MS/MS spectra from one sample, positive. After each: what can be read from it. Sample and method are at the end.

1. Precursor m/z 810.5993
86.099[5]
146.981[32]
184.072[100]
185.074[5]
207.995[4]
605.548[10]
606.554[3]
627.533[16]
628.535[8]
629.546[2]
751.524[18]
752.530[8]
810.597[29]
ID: Ion formula C44H86NNaO8P+; adduct and structure open. RT = 9.2 min

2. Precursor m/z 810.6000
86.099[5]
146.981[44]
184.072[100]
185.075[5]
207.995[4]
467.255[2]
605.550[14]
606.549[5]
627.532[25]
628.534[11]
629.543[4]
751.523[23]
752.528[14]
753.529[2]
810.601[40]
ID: Ion formula C44H86NNaO8P+; adduct and structure open. Likely class: Glycerophospholipids. RT = 9.7 min.
Fragment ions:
- m/z 810.601 C44H86NNaO8P+ precursor
- m/z 751.523 C41H77NaO8P+
- m/z 146.981 C2H5NaO4P+

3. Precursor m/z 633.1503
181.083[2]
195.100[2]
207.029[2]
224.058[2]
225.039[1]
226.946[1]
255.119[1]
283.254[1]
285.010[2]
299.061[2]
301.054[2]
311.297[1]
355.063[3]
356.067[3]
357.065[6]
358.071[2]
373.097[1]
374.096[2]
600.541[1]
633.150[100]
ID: Likely siloxane background ion. A better scan would help confirm this. RT = 9.7 min

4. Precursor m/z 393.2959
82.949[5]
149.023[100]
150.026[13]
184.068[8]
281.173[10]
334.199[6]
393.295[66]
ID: Ion C22H42NaO4+, likely [M+Na]+ of C22H42O4; structure open. RT = 9.9 min

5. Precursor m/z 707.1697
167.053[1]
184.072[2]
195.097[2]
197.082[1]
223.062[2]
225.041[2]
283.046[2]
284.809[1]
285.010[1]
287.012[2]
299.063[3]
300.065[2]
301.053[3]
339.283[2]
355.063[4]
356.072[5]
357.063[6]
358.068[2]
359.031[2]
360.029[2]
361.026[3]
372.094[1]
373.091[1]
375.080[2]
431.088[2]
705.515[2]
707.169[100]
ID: Likely siloxane background ion. A better scan would help confirm this. RT = 10.2 min

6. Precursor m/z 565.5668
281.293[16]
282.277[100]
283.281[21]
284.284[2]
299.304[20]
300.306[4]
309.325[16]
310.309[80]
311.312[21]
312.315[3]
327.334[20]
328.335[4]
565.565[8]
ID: Tentative composition C36H73N2O2+. The call may need more than this one scan. RT = 10.2 min

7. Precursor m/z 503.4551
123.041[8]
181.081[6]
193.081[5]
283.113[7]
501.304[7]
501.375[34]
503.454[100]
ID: Ion formula C30H60N2NaO2+; adduct and structure open. Another ion of the same compound would help confirm this. RT = 10.7 min

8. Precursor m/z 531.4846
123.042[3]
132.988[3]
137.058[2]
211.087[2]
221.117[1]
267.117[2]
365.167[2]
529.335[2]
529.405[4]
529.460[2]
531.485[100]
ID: Ion formula C32H64N2NaO2+; adduct and structure open. Another ion of the same compound would help confirm this. RT = 11.4 min

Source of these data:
Source given for the study: food metagenome
Acquired on: maXis
Extract: ethanol
Method: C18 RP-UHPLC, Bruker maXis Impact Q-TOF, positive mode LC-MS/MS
Material: food and beverage
Title: Global Foodomics dataset 3500
